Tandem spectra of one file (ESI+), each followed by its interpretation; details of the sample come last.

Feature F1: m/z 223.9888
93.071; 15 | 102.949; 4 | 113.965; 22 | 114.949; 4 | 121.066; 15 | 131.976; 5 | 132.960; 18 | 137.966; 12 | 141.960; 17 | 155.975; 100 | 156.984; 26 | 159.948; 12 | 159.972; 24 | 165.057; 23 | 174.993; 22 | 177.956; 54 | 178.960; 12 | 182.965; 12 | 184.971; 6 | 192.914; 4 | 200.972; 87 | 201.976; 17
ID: Likely inorganic or metal-containing ion. Confidence 0.80. RT = 9.0 min

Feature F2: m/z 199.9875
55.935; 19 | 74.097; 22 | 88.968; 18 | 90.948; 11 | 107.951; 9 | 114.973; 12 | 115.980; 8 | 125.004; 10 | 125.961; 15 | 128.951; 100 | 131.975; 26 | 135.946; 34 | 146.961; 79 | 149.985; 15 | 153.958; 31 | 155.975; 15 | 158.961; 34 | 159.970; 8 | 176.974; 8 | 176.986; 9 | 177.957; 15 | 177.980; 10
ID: Likely inorganic or metal-containing ion. Confidence 0.80. RT = 8.9 min

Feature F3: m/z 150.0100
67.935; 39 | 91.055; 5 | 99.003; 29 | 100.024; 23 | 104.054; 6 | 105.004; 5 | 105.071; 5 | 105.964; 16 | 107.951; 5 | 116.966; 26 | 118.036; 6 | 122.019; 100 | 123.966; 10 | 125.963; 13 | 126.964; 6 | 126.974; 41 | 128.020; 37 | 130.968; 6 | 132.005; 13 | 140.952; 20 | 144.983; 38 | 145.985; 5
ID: No confident match or formula. RT = 8.7 min

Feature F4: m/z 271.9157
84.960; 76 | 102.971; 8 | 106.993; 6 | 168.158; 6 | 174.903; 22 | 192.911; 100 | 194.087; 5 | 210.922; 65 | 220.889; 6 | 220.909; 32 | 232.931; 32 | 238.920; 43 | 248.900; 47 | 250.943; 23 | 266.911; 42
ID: Likely inorganic or metal-containing ion. Confidence 0.80. RT = 8.6 min

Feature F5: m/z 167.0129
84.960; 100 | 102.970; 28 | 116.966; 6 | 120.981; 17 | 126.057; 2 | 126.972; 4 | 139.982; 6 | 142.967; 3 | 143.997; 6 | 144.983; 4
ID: Likely inorganic or metal-containing ion. Confidence 0.80. RT = 8.9 min

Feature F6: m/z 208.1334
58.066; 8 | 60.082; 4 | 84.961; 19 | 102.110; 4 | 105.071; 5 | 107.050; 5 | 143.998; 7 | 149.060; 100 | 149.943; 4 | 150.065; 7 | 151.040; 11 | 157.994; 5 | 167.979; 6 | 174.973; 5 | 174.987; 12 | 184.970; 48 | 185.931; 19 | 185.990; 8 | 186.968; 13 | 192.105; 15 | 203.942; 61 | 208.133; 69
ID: Best ion formula, uncertain: C12H18NO2+. Much of the strong signal is not assigned to this ion. RT = 8.7 min

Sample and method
Sample origin: Mus musculus
Mass spectrometer: Q Exactive
Preparation in this study: Fecal samples extracted and analysed by reversed-phase LC-MS/MS on a Q Exactive in positive mode; features detected and networked with GNPS, m/z 75-1000.
Medium: high-fat diet
Material: feces
Method: RPLC positive mode Q Exactive
Genotype: Ldlr knockout
Health: healthy
Treatment: air (control)
Time: age 10.5 weeks
Dataset: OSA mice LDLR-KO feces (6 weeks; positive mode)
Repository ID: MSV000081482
